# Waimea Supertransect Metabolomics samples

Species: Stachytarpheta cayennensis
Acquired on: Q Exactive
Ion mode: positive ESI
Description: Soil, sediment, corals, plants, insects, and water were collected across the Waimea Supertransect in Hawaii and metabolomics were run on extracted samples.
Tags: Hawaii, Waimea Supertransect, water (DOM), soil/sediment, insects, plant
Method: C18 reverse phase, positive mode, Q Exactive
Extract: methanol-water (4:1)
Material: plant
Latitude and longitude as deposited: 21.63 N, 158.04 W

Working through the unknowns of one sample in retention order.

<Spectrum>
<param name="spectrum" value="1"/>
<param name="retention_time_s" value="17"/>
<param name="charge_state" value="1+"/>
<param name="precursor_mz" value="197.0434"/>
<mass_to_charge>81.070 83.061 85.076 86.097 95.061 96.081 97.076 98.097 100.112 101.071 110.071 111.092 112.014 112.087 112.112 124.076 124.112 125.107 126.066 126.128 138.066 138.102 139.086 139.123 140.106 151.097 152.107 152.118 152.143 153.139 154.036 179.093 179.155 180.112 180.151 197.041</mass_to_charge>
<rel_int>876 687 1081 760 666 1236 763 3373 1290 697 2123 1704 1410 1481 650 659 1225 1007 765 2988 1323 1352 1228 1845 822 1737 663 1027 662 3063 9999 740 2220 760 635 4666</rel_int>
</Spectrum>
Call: Unassigned.

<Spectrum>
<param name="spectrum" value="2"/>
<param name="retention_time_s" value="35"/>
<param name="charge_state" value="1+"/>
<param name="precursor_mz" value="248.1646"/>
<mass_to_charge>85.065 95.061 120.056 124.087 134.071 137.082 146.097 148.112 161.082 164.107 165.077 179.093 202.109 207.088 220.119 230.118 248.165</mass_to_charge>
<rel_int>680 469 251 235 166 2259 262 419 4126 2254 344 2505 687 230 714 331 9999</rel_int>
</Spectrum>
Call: Tentative composition C15H22NO2+.

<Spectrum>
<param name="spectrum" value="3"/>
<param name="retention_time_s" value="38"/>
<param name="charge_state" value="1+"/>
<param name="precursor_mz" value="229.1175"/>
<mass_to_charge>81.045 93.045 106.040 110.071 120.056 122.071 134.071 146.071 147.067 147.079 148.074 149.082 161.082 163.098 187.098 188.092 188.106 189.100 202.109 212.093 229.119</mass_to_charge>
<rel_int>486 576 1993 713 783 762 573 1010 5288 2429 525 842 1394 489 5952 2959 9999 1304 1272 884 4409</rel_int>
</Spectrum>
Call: Low-mass fragments fit 147.067 C7H7N4+, 146.071 C8H8N3+, 134.071 C7H8N3+, 122.071 C6H8N3+, 120.056 C6H6N3+, 110.071 C5H8N3+, 106.040 C5H4N3+, 93.045 C5H5N2+.

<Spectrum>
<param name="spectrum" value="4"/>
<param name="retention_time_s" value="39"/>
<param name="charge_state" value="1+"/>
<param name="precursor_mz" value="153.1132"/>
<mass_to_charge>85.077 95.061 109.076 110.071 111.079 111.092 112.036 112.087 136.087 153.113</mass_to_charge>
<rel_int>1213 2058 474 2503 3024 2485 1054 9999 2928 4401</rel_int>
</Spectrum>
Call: Tentative composition C7H13N4+. A better scan would help confirm this. (p = 0.87).
Annotated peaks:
  153.113 C7H13N4+ (precursor)
  136.087 C7H10N3+ (loss of NH3)
  112.087 C5H10N3+ (loss of C2H3N)
  111.092 C6H11N2+ (loss of CH2N2)
  110.071 C5H8N3+ (loss of C2H5N)
  109.076 C6H9N2+ (loss of CH4N2)
  95.061 C5H7N2+ (loss of C2H6N2)
  85.077 C4H9N2+ (loss of C3H4N2)

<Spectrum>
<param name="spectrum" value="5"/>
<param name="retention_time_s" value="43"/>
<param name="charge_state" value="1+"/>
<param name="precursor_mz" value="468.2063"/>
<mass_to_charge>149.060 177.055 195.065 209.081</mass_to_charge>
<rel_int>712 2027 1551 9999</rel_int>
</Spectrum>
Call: Tentative composition C19H34NO12+. Another ion of the same compound would help confirm this. (p = 0.77).
Annotated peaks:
  209.081 C11H13O4+
  195.065 C10H11O4+
  177.055 C10H9O3+
  149.060 C9H9O2+

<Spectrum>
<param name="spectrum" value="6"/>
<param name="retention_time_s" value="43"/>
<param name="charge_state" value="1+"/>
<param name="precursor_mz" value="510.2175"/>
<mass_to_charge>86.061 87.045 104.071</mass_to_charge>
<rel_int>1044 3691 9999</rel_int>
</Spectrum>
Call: Tentative composition C21H36NO13+. (p = 0.51).
Annotated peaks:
  104.071 C4H10NO2+
  87.045 C4H7O2+
  86.061 C4H8NO+

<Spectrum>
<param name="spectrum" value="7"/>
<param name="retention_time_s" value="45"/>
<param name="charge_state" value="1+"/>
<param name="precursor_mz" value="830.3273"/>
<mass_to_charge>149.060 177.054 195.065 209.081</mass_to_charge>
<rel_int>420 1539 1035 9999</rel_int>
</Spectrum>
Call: Tentative composition C34H56NO22+. Another ion of the same compound would help confirm this. (p = 0.62).
Annotated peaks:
  209.081 C11H13O4+
  195.065 C10H11O4+
  177.054 C10H9O3+
  149.060 C9H9O2+

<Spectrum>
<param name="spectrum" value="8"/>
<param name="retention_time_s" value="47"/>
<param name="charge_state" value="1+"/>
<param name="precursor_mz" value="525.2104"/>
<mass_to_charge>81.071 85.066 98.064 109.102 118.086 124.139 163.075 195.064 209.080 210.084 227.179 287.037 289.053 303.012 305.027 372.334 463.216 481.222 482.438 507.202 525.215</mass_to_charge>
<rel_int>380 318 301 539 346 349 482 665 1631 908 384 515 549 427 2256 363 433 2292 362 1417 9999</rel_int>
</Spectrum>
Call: Neutral losses: H2O to 507.202, CO2 to 481.222. Low-mass fragments fit 118.086 C5H12NO2+, 109.102 C8H13+, 81.071 C6H9+.

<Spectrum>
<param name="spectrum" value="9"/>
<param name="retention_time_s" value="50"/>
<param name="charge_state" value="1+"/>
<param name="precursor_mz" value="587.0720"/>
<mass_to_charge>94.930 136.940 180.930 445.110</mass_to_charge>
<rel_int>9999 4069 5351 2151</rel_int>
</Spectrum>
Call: Reads as inorganic or metal-containing ion. (p = 0.80)

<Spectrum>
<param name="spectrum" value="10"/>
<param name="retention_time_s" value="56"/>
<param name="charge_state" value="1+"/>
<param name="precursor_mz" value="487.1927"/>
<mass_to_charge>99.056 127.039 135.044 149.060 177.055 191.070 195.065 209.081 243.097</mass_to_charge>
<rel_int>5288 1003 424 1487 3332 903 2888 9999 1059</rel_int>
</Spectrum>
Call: Low-mass fragments fit 127.039 C6H7O3+, 99.056 C4H7N2O+.

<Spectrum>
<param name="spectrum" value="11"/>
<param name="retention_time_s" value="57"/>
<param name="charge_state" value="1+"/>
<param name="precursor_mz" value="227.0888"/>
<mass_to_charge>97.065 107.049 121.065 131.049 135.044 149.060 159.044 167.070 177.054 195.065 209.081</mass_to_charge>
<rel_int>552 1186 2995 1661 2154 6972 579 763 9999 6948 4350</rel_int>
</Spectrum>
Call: Low-mass fragments fit 97.065 C6H9O+.

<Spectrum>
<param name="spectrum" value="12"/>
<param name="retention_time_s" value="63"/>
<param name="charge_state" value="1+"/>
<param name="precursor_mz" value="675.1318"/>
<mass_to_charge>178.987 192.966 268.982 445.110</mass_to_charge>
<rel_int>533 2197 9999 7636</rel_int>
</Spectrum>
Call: Reads as inorganic or metal-containing ion. (p = 0.80)

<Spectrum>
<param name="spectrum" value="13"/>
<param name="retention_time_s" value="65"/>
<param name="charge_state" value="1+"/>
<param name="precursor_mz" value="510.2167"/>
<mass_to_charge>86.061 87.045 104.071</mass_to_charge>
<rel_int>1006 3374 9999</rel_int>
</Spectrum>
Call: Tentative composition C21H36NO13+. (p = 0.51).
Annotated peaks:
  104.071 C4H10NO2+
  87.045 C4H7O2+
  86.061 C4H8NO+

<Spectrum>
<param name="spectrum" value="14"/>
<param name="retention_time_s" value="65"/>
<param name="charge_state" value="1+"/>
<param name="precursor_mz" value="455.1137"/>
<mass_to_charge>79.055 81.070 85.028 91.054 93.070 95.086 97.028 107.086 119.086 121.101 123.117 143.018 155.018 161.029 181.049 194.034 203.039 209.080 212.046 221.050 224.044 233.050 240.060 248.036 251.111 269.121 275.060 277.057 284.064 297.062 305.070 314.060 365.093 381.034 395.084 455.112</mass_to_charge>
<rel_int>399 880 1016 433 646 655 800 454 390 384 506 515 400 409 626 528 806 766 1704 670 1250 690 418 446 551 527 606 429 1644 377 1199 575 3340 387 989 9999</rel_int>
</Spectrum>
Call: Low-mass fragments fit 123.117 C9H15+, 119.086 C9H11+, 107.086 C8H11+, 97.028 C5H5O2+, 95.086 C7H11+, 93.070 C7H9+, 91.054 C7H7+, 85.028 C4H5O2+, 81.070 C6H9+, 79.055 C6H7+.

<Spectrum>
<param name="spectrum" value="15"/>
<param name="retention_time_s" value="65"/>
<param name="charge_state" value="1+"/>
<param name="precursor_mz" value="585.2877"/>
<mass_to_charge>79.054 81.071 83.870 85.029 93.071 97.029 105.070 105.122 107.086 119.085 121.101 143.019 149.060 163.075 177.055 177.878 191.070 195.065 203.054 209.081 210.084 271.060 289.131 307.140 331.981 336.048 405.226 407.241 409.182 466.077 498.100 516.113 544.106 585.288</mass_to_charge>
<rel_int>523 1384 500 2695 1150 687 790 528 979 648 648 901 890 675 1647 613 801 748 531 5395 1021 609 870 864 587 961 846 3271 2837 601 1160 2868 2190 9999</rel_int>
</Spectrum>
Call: Neutral losses: C6H12O6 to 405.226. Low-mass fragments fit 121.101 C9H13+, 119.085 C9H11+, 107.086 C8H11+, 105.070 C8H9+, 97.029 C5H5O2+, 85.029 C4H5O2+, 79.054 C6H7+.
